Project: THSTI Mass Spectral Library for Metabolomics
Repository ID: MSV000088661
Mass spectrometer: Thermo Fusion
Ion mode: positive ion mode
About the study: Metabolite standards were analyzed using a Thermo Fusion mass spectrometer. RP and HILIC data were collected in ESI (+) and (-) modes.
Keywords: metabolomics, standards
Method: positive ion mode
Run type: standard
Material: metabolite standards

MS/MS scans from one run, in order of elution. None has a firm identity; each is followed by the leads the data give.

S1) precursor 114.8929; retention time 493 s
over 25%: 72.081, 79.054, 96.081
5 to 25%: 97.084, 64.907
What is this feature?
Not annotated.

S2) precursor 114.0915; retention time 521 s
over 25%: 114.091 [C6H12NO+ precursor]
5 to 25%: 79.054 [C6H7+ (loss of H2O + NH3)], 96.081 [C6H10N+ (loss of H2O)], 95.049
up to 5%: 97.065 [C6H9O+ (loss of NH3)], 72.925, 81.893, 55.012, 55.023
Which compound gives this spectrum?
C6H12NO+; most likely C6H11NO as [M+H]+. No structure assigned.
Possible structures for C6H11NO [M+H]+ (probability): Caprolactam, OC1=NCCCCC1: 45% | Cyclohexanone oxime, ON=C1CCCCC1: 5% | 4-iminocyclohexan-1-ol, N=C1CCC(O)CC1: 4% | not listed: 46%

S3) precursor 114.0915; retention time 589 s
over 25%: 114.091 [C6H12NO+ precursor]
5 to 25%: 79.054 [C6H7+ (loss of H2O + NH3)], 96.081 [C6H10N+ (loss of H2O)], 69.070 [C5H9+ (loss of CH3NO)]
up to 5%: 91.057, 73.905, 55.042
Which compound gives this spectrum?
[M+H]+ of C6H11NO; best candidate, uncertain: Caprolactam, OC1=NCCCCC1.
Possible structures for C6H11NO [M+H]+ (probability): Caprolactam, OC1=NCCCCC1: 69% | not listed: 31%

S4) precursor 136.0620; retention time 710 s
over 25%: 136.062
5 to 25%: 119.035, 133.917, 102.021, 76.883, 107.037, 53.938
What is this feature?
Ion formula C5H6N5+; adduct and structure open.

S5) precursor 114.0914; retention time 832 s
over 25%: 114.091 [C6H12NO+ precursor]
5 to 25%: 79.054 [C6H7+ (loss of H2O + NH3)], 96.081 [C6H10N+ (loss of H2O)], 69.070 [C5H9+ (loss of CH3NO)]
up to 5%: 100.892
Best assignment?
Likely Caprolactam, OC1=NCCCCC1 (C6H11NO, [M+H]+).
Possible structures for C6H11NO [M+H]+ (probability): Caprolactam, OC1=NCCCCC1: 70% | not listed: 30%

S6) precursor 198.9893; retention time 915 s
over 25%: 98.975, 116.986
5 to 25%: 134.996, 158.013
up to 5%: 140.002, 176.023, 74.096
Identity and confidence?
Probably not a sample metabolite as such: calcium adduct ion, CaC4H8O5Na+.

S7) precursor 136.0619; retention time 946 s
over 25%: 136.062 [C5H6N5+ precursor], 119.035 [C5H3N4+ (loss of NH3)]
5 to 25%: 80.104
Best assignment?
Ion formula C5H6N5+; adduct and structure open. A better scan would help confirm this.
